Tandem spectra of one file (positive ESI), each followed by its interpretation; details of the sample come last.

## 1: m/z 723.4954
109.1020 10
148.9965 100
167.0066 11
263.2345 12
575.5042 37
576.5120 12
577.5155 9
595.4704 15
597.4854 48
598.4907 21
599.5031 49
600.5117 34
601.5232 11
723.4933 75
Ion C41H72O8P+, likely [M+H]+ of C41H71O8P; structure open. A better scan would help confirm this. Eluted at 10.5 min.
Peak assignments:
723.4933 C41H72O8P+ (precursor)
600.5117 C39H68O4+•
599.5031 C39H67O4+ (loss of C2H5O4P)
577.5155 C37H69O4+ (loss of C4H3O4P)
576.5120 C37H68O4+•
575.5042 C37H67O4+ (loss of C4H5O4P)
Possible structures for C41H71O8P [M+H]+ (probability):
30% CCC=CCC=CCC=CCCCCCCCC(=O)OC(COC(=O)CCCCCCCC=CCC=CCCCCC)COP(=O)(O)OCC
70% not listed

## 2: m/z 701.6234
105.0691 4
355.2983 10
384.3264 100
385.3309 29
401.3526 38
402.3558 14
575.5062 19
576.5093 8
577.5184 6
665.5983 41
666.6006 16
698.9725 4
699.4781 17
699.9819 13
Best ion formula, uncertain: C44H81N2O4+. Likely class: Fatty Acyls. Eluted at 9.6 min.
Peak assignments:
665.5983 C44H77N2O2+ (loss of 2 H2O)
577.5184 C37H69O4+ (loss of C7H12N2)
401.3526 C26H45N2O+
384.3264 C26H42NO+
355.2983 C25H39O+
105.0691 C8H9+
Possible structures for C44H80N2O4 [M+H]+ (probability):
28% CCCCCCC(O)CCCCCCCCCCC(=O)NCc1cccc(CNC(=O)CCCCCCCCCCC(O)CCCCCC)c1
17% CCCCCCC(O)CCCCCCCCCCC(=O)NCc1ccc(CNC(=O)CCCCCCCCCCC(O)CCCCCC)cc1
3% CCCCCCCC(O)CCCCCCCCCC(=O)NCc1cccc(CNC(=O)CCCCCCCCCC(O)CCCCCCC)c1
52% not listed

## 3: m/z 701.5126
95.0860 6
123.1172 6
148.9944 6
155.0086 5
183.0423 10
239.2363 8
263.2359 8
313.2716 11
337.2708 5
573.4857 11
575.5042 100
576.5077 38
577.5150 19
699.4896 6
Tentatively 1-palmitoyl-2-linoleoyl-glycero-3-phosphoethanol, CCCCCC=CCC=CCCCCCCCC(=O)OC(COC(=O)CCCCCCCCCCCCCCC)COP(=O)(O)OCC or a related isomer (C39H73O8P, [M+H]+). Likely class: Glycerophospholipids. Eluted at 10.8 min.
Peak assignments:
577.5150 C37H69O4+ (loss of C2H5O4P)
575.5042 C37H67O4+ (loss of C2H7O4P)
573.4857 C37H65O4+ (loss of C2H9O4P)
313.2716 C19H37O3+
263.2359 C18H31O+
239.2363 C16H31O+
183.0423 C5H12O5P+
123.1172 C9H15+
95.0860 C7H11+
Possible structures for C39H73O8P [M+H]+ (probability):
54% 1-palmitoyl-2-linoleoyl-glycero-3-phosphoethanol, CCCCCC=CCC=CCCCCCCCC(=O)OC(COC(=O)CCCCCCCCCCCCCCC)COP(=O)(O)OCC
13% CCCCCC=CCC=CCCCCCCCC(=O)OCC(COP(=O)(O)OCC)OC(=O)CCCCCCCCCCCCCCC
3% CCCCCC=CCC=CCCCCCCCC(=O)OC(COC(=O)C(C)CCCCCCCCCCCCC)COP(=O)(O)OCC
30% not listed

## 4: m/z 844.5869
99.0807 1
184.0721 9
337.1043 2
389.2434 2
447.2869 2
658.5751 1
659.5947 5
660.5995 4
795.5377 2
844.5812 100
Best ion formula, uncertain: C49H83NO8P+. A better scan would help confirm this. Eluted at 10.5 min.
Peak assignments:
844.5812 C49H83NO8P+ (precursor)
660.5995 C43H80O4+•
659.5947 C43H79O4+ (loss of C6H4NO4P)
658.5751 C42H76NO4+ (loss of C7H7O4P)
389.2434 C20H38O5P+
184.0721 C5H15NO4P+
99.0807 C6H11O+

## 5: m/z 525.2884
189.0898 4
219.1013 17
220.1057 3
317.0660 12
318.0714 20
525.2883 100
Ion formula C22H46NaO12+; adduct and structure open. Another ion of the same compound would help confirm this. Eluted at 3.7 min.

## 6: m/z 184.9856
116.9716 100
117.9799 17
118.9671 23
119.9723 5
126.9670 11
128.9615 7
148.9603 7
Reads as inorganic or metal-containing ion. Eluted at 11.7 min.

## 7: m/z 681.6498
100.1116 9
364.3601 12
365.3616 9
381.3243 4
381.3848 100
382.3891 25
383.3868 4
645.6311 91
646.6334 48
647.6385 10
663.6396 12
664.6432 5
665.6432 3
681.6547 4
Tentatively CCCCCCC(O)CCCCCCCCCCC(=O)NCCCCCCNC(=O)CCCCCCCCCCC(O)CCCCCC or a related isomer (C42H84N2O4, [M+H]+). Likely class: Fatty Acyls. Eluted at 9.7 min.
Peak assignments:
681.6547 C42H85N2O4+ (precursor)
663.6396 C42H83N2O3+ (loss of H2O)
645.6311 C42H81N2O2+ (loss of 2 H2O)
381.3848 C24H49N2O+
100.1116 C6H14N+
Possible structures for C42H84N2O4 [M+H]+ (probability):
51% CCCCCCC(O)CCCCCCCCCCC(=O)NCCCCCCNC(=O)CCCCCCCCCCC(O)CCCCCC
4% CCCCCCCCC(O)CCCCCCCCC(=O)NCCCCCCNC(=O)CCCCCCCCC(O)CCCCCCCC
45% not listed

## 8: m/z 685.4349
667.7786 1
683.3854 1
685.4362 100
Ion formula C42H63NaO4P+; adduct and structure open. Another ion of the same compound would help confirm this. Eluted at 11.8 min.

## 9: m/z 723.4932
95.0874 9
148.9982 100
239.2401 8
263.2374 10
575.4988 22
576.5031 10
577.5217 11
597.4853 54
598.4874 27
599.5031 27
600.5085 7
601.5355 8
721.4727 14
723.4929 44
Ion formula C39H73NaO8P+; adduct and structure open. Eluted at 11.0 min.

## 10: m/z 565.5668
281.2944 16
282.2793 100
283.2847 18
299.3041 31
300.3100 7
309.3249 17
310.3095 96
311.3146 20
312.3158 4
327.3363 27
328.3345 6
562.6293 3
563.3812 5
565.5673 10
Likely N-[2-(hexadecanoylamino)ethyl]octadecanamide, CCCCCCCCCCCCCCCCCC(=O)NCCNC(=O)CCCCCCCCCCCCCCC or a close isomer (C36H72N2O2, [M+H]+). Likely class: Fatty Acyls. Eluted at 13.1 min.
Peak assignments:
565.5673 C36H73N2O2+ (precursor)
327.3363 C20H43N2O+
310.3095 C20H40NO+
309.3249 C20H41N2+
299.3041 C18H39N2O+
282.2793 C18H36NO+
281.2944 C18H37N2+
Possible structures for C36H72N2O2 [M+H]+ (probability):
73% N-[2-(hexadecanoylamino)ethyl]octadecanamide, CCCCCCCCCCCCCCCCCC(=O)NCCNC(=O)CCCCCCCCCCCCCCC
27% not listed

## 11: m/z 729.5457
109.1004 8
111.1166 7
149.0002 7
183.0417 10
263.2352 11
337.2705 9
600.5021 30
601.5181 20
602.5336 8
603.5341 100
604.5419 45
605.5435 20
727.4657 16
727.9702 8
Tentatively CCCCCC=CCC=CCCCCCCCC(=O)OC(COC(=O)CCCCCCCCCCCCCCCCC)COP(=O)(O)OCC or a related isomer (C41H77O8P, [M+H]+). Eluted at 10.6 min.
Peak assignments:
604.5419 C39H72O4+•
603.5341 C39H71O4+ (loss of C2H7O4P)
601.5181 C39H69O4+ (loss of C2H9O4P)
263.2352 C18H31O+
183.0417 C5H12O5P+
149.0002 C4H6O4P+
111.1166 C8H15+
109.1004 C8H13+
Possible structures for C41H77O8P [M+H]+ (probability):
62% CCCCCC=CCC=CCCCCCCCC(=O)OC(COC(=O)CCCCCCCCCCCCCCCCC)COP(=O)(O)OCC
38% not listed

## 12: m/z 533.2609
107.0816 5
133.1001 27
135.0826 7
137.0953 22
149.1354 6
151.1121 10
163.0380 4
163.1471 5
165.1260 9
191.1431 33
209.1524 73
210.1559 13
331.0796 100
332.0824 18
Ion C25H41O12+, likely [M+H]+ of C25H40O12; structure open. Eluted at 3.7 min.
Peak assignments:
209.1524 C13H21O2+
191.1431 C13H19O+
165.1260 C11H17O+
163.1471 C12H19+
151.1121 C10H15O+
137.0953 C9H13O+
133.1001 C10H13+

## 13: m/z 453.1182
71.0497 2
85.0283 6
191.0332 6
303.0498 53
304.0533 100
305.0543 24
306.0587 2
Ion formula C24H21O9+; adduct and structure open. A better scan would help confirm this. Eluted at 4.0 min.

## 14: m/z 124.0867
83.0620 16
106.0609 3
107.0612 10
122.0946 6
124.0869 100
Ion formula C6H10N3+; adduct and structure open. A better scan would help confirm this. Eluted at 13.1 min.

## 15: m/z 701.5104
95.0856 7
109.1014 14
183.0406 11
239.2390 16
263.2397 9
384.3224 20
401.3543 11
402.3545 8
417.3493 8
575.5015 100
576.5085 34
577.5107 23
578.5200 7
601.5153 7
Tentatively 1-palmitoyl-2-linoleoyl-glycero-3-phosphoethanol, CCCCCC=CCC=CCCCCCCCC(=O)OC(COC(=O)CCCCCCCCCCCCCCC)COP(=O)(O)OCC or a related isomer (C39H73O8P, [M+H]+). Likely class: Glycerophospholipids. Eluted at 9.7 min.
Peak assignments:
601.5153 C39H69O4+ (loss of H5O4P)
576.5085 C37H68O4+•
575.5015 C37H67O4+ (loss of C2H7O4P)
417.3493 C24H50O3P+
183.0406 C5H12O5P+
109.1014 C8H13+
95.0856 C7H11+
Possible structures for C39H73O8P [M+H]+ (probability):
52% 1-palmitoyl-2-linoleoyl-glycero-3-phosphoethanol, CCCCCC=CCC=CCCCCCCCC(=O)OC(COC(=O)CCCCCCCCCCCCCCC)COP(=O)(O)OCC
13% CCCCCC=CCC=CCCCCCCCC(=O)OCC(COP(=O)(O)OCC)OC(=O)CCCCCCCCCCCCCCC
3% CCCCCC=CCC=CCCCCCCCC(=O)OC(COC(=O)C(C)CCCCCCCCCCCCC)COP(=O)(O)OCC
32% not listed

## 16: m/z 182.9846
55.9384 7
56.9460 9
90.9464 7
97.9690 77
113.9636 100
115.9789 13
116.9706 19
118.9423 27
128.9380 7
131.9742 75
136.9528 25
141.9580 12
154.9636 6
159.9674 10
Reads as inorganic or metal-containing ion. Eluted at 13.5 min.

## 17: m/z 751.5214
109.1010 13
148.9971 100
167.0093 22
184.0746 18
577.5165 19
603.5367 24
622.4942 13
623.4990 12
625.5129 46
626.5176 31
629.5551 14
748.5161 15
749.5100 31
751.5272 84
Ion C41H77NaO8P+, likely [M+Na]+ of C41H77O8P; structure open. Likely class: Glycerophospholipids. Eluted at 10.3 min.
Peak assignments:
751.5272 C41H77NaO8P+ (precursor)
603.5367 C39H71O4+ (loss of C2H6NaO4P)
148.9971 C2H7NaO4P+
109.1010 C8H13+
Possible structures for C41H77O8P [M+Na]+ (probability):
30% CCCCCCCCC=CCCCCCCCC(=O)OCC(COP(=O)(O)OCC)OC(=O)CCCCCCCC=CCCCCCCCC
7% CCCCCCCCC=CCCCCCCCC(=O)OCC(COP(=O)(OC)OC)OC(=O)CCCCCCCC=CCCCCCCCC
63% not listed

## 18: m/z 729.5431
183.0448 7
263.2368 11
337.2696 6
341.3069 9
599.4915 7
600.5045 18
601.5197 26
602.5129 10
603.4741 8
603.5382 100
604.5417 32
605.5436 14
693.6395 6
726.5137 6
Ion formula C41H78O8P+; adduct and structure open. Eluted at 10.0 min.

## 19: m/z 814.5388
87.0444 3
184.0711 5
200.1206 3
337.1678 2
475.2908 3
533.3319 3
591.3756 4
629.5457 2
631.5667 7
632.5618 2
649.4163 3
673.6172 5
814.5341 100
Best ion formula, uncertain: C47H77NO8P+. A better scan would help confirm this. Eluted at 10.7 min.

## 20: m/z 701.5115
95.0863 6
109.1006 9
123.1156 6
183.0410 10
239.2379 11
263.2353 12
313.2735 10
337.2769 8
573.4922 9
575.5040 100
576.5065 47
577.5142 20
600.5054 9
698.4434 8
Tentatively 1-palmitoyl-2-linoleoyl-glycero-3-phosphoethanol, CCCCCC=CCC=CCCCCCCCC(=O)OC(COC(=O)CCCCCCCCCCCCCCC)COP(=O)(O)OCC or a related isomer (C39H73O8P, [M+H]+). Likely class: Glycerophospholipids. Eluted at 10.3 min.
Peak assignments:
577.5142 C37H69O4+ (loss of C2H5O4P)
575.5040 C37H67O4+ (loss of C2H7O4P)
313.2735 C19H37O3+
263.2353 C18H31O+
183.0410 C5H12O5P+
123.1156 C9H15+
109.1006 C8H13+
95.0863 C7H11+
Possible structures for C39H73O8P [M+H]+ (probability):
54% 1-palmitoyl-2-linoleoyl-glycero-3-phosphoethanol, CCCCCC=CCC=CCCCCCCCC(=O)OC(COC(=O)CCCCCCCCCCCCCCC)COP(=O)(O)OCC
13% CCCCCC=CCC=CCCCCCCCC(=O)OCC(COP(=O)(O)OCC)OC(=O)CCCCCCCCCCCCCCC
3% CCCCCC=CCC=CCCCCCCCC(=O)OC(COC(=O)C(C)CCCCCCCCCCCCC)COP(=O)(O)OCC
30% not listed

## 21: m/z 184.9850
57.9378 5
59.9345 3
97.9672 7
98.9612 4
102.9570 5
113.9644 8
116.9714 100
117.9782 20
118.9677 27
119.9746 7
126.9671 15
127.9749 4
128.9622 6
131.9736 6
Reads as inorganic or metal-containing ion. Eluted at 13.2 min.

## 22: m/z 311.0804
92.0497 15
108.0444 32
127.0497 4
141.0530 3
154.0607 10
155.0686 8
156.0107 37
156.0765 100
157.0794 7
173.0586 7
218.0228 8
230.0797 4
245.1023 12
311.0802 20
Likely Sulfadimethoxine, COc1cc(NS(=O)(=O)c2ccc(N)cc2)nc(OC)n1 (C12H14N4O4S, [M+H]+). Likely class: Benzene and substituted derivatives. Eluted at 4.4 min.
Peak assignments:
311.0802 C12H15N4O4S+ (precursor)
245.1023 C12H13N4O2+ (loss of H2O2S)
218.0228 C6H8N3O4S+ (loss of C6H7N)
156.0765 C6H10N3O2+ (loss of C6H5NO2S)
156.0107 C6H6NO2S+ (loss of C6H9N3O2)
154.0607 C6H8N3O2+ (loss of C6H7NO2S)
127.0497 C5H7N2O2+ (loss of C7H8N2O2S)
108.0444 C6H6NO+
92.0497 C6H6N+
Possible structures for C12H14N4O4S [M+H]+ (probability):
79% Sulfadimethoxine, COc1cc(NS(=O)(=O)c2ccc(N)cc2)nc(OC)n1
9% sulphamoprine, COc1cc(OC)nc(NS(=O)(=O)c2ccc(N)cc2)n1
5% Sulfadoxine, COc1ncnc(NS(=O)(=O)c2ccc(N)cc2)c1OC
7% not listed

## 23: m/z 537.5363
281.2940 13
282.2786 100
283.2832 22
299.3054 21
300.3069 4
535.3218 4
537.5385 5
Tentatively N-[2-(hexadecanoylamino)ethyl]hexadecanamide, CCCCCCCCCCCCCCCC(=O)NCCNC(=O)CCCCCCCCCCCCCCC or a related isomer (C34H68N2O2, [M+H]+). Likely class: Fatty Acyls. Eluted at 12.0 min.
Peak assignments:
537.5385 C34H69N2O2+ (precursor)
299.3054 C18H39N2O+
282.2786 C18H36NO+
281.2940 C18H37N2+
Possible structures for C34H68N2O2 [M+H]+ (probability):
68% N-[2-(hexadecanoylamino)ethyl]hexadecanamide, CCCCCCCCCCCCCCCC(=O)NCCNC(=O)CCCCCCCCCCCCCCC
32% not listed

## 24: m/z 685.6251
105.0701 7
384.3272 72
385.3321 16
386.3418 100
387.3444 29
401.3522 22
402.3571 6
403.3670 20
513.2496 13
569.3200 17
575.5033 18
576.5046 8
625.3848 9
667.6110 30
Best ion formula, uncertain: C44H81N2O3+. Eluted at 11.1 min.
Peak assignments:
667.6110 C44H79N2O2+ (loss of H2O)
403.3670 C26H47N2O+
401.3522 C26H45N2O+
386.3418 C26H44NO+
384.3272 C26H42NO+
105.0701 C8H9+
Possible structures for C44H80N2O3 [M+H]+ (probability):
26% CCCCCCCCCCCCCCCCCC(=O)NCc1cccc(CNC(=O)CCCCCCCCCCC(O)CCCCCC)c1
74% not listed

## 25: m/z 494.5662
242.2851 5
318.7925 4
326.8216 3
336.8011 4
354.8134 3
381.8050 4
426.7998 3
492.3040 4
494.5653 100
Reads as inorganic or metal-containing ion. Eluted at 10.9 min.

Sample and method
Source given for the study: food metagenome
Acquired on: maXis
Setting: food
Method: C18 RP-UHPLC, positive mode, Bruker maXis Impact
Food type: Blueberries_raw
Material: Organic Blueberries, Driscoll's
Extract: ethanol
Dataset: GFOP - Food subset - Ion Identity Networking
